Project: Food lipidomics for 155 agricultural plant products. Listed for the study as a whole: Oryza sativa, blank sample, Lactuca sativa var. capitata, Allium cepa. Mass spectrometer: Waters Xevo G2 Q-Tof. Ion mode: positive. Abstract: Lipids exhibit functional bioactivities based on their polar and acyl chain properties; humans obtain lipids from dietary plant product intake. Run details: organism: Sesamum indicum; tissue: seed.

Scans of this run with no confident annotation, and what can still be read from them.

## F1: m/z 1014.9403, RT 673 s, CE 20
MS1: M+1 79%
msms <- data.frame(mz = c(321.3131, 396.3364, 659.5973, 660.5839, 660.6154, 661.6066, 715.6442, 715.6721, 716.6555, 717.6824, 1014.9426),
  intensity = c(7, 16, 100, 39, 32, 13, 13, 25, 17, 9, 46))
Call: Ion formula C65H124NO6+; adduct and structure open. Likely class: Glycerolipids. This scan alone may not settle the call. Estimated probability 0.97.
Assigned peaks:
- 1014.9426 C65H124NO6+ precursor
- 716.6555 C46H86NO4+
- 660.6154 C39H82NO6+
- 659.5973 C43H79O4+
- 321.3131 C22H41O+

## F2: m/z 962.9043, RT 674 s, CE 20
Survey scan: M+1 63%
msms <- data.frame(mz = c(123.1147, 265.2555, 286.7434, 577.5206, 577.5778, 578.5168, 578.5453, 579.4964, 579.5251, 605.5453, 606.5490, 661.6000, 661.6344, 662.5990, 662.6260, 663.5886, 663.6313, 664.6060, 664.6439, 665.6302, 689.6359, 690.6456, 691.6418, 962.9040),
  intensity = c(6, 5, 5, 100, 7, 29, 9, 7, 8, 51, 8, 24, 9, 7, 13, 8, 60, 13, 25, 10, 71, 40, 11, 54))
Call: Best ion formula, uncertain: C61H120NO6+. Likely class: Glycerolipids. Estimated probability 0.88.
Assigned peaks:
- 962.9040 C61H120NO6+ precursor
- 663.6313 C43H83O4+
- 663.5886 C42H79O5+
- 605.5453 C39H73O4+
- 579.4964 C36H67O5+
- 578.5168 C36H68NO4+
- 577.5206 C37H69O4+

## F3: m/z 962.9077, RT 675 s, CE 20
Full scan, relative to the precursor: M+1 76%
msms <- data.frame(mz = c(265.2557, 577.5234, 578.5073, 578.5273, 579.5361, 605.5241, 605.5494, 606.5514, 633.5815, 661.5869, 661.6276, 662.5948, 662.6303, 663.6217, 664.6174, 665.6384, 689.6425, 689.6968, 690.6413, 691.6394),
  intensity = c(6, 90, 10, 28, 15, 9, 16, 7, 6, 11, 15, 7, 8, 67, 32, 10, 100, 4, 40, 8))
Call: Ion formula C61H120NO6+; adduct and structure open. Likely class: Glycerolipids. This scan alone may not settle the call. Estimated probability 0.95.
Assigned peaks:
- 690.6413 C44H84NO4+
- 689.6425 C45H85O4+
- 633.5815 C41H77O4+
- 605.5494 C39H73O4+
- 579.5361 C37H71O4+
- 577.5234 C37H69O4+
